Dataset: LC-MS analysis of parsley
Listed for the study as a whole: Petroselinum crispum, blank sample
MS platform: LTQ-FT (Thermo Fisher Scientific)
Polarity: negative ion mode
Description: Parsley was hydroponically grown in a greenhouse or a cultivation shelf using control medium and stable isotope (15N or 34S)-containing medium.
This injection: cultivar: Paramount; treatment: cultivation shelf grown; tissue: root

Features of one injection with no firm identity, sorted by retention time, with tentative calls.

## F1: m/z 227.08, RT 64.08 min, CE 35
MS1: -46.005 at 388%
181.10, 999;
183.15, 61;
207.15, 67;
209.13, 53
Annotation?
Best ion formula, uncertain: C7H15O8-. A better scan would help confirm this.

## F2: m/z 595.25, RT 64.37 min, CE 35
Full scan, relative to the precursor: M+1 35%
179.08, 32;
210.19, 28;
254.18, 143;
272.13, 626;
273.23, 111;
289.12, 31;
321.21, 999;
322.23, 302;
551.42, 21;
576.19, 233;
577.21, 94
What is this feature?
Best ion formula, uncertain: C27H44ClO12-. Another ion of the same compound would help confirm this.

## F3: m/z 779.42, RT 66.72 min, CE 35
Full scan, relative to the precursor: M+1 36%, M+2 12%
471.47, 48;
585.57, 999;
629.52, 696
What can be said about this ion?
Best ion formula, uncertain: C41H63O14-. A better scan would help confirm this.

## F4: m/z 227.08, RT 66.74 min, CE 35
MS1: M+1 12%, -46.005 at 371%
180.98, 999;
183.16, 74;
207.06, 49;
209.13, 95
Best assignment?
Best ion formula, uncertain: C7H15O8-. Another ion of the same compound would help confirm this.

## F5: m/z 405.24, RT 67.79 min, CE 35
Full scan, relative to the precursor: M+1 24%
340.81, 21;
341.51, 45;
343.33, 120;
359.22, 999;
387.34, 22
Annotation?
Best ion formula, uncertain: C22H33N2O5-. A better scan would help confirm this.

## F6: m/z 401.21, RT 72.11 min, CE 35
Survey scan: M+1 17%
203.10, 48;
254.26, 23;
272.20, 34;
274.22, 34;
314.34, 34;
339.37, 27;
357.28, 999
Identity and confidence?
The ion is C22H29N2O5-. A better scan would help confirm this.

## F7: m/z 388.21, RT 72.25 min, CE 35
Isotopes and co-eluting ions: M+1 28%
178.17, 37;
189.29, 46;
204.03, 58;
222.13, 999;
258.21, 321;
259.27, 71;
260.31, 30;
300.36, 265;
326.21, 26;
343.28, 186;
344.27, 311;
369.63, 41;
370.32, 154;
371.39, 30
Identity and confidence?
Best ion formula, uncertain: C22H30NO5-. A better scan would help confirm this.

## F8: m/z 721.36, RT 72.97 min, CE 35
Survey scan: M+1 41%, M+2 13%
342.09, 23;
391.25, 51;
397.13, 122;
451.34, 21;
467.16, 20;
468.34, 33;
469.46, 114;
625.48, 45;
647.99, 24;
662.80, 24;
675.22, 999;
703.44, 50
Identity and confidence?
Best ion formula, uncertain: C34H57O16-. A better scan would help confirm this.

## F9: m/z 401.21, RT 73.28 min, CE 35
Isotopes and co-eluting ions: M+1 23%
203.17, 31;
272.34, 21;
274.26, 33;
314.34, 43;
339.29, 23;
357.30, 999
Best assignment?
The ion is C22H29N2O5-. A better scan would help confirm this.

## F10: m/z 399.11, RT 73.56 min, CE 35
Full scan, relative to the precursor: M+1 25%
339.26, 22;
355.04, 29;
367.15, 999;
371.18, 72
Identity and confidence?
Best ion formula, uncertain: C21H19O8-. A better scan would help confirm this.

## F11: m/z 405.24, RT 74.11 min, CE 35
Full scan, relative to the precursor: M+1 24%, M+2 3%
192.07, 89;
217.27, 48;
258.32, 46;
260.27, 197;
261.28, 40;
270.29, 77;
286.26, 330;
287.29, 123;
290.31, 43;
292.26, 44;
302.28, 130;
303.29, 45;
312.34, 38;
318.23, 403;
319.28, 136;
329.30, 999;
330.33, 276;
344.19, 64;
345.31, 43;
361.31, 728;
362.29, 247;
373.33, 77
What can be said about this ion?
The ion is C22H33N2O5-. A better scan would help confirm this.

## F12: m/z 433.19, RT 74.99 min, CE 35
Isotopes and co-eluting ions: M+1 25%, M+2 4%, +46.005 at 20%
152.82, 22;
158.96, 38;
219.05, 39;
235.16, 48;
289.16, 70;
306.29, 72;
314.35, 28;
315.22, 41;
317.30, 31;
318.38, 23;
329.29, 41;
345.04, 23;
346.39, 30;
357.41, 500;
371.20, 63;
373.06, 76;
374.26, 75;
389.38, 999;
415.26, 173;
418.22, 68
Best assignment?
Best ion formula, uncertain: C23H29O8-. A better scan would help confirm this.

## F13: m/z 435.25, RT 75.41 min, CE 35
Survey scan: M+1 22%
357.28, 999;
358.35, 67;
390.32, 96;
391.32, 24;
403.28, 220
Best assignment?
Best ion formula, uncertain: C23H35N2O6-. A better scan would help confirm this.

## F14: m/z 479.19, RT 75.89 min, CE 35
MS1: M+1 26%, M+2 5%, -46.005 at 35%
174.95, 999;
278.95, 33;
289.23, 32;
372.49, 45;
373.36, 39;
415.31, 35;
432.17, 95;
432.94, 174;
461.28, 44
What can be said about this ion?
Best ion formula, uncertain: C24H31O10-. Another ion of the same compound would help confirm this.

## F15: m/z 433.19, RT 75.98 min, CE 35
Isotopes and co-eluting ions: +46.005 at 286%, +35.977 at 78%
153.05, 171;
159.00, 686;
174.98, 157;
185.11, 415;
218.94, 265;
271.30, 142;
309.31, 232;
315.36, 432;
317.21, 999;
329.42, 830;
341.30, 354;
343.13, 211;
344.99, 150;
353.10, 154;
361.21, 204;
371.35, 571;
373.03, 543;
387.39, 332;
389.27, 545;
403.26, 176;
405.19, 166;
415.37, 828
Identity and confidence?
Best ion formula, uncertain: C23H29O8-. A better scan would help confirm this.
